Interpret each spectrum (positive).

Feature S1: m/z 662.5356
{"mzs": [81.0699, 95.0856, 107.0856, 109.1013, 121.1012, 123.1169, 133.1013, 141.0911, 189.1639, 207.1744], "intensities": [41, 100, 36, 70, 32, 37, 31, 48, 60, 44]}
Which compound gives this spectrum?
Tentative composition C40H72NO6+. Retention 577 s.

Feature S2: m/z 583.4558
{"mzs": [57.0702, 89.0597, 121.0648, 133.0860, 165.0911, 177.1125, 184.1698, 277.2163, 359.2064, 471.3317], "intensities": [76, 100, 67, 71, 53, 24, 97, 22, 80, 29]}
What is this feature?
Tentative composition C34H63O7+. This ion alone may not settle the call. Retention 537 s.

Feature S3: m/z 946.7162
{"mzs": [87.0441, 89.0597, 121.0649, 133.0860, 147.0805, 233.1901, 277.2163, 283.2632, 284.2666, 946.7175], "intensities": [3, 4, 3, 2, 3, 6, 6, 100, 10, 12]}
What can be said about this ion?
Ion C52H100NO13+, likely [M+NH4]+ of C52H96O13; structure open. Likely class: Benzene and substituted derivatives. Retention 627 s.
Possible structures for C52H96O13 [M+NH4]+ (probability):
  CCCCCCCCCCCCCCCC(=O)OCCOCCOCCOCCOCCOCCOCCOCCOCCOCCOCCOc1ccc(CCCCCCCC)cc1, p=0.47
  none of these, p=0.53

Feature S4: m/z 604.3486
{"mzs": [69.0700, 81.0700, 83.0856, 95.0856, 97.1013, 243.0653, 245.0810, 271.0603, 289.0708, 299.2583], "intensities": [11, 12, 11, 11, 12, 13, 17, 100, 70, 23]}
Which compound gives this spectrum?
Tentative composition C33H50NO9+. Retention 462 s.

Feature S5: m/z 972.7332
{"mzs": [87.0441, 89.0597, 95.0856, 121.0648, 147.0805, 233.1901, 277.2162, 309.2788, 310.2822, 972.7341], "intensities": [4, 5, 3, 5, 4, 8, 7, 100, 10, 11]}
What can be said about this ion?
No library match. Formula: undetermined. Small ions: 121.0648 C8H9O+, 89.0597 C4H9O2+. Retention 629 s.

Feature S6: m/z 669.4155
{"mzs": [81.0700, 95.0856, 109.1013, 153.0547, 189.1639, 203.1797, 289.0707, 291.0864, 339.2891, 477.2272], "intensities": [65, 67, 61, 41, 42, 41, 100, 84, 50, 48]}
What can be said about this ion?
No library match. Formula: undetermined. Small ions: 109.1013 C8H13+, 95.0856 C7H11+, 81.0700 C6H9+. Retention 562 s.

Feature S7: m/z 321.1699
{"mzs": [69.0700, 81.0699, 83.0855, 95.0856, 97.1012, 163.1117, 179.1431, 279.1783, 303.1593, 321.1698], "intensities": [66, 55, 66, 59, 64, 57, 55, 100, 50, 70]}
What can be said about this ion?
Fragment formulas: 83.0855 C6H11+, 69.0700 C5H9+. Tentative composition C18H25O5+. Retention 560 s.

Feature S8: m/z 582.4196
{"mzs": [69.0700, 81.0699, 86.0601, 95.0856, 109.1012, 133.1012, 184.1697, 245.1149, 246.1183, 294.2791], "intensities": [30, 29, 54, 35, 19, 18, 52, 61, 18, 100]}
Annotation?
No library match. Formula: undetermined. Small ions: 95.0856 C7H11+, 86.0601 C4H8NO+, 69.0700 C5H9+. Retention 546 s.

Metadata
Sample origin: Alternaria
Mass spectrometer: Q Exactive
Study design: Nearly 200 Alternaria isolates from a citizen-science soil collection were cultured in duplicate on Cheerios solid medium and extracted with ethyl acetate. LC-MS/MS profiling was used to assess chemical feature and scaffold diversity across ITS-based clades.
Sample: material: fungal culture extract; method: C18 reverse phase, positive ESI, Q Exactive; time: 3 weeks; extract: ethyl acetate
Data set: Chemical and Genetic Fungal Diversity
Keywords: LCMS, ALTERNARIA
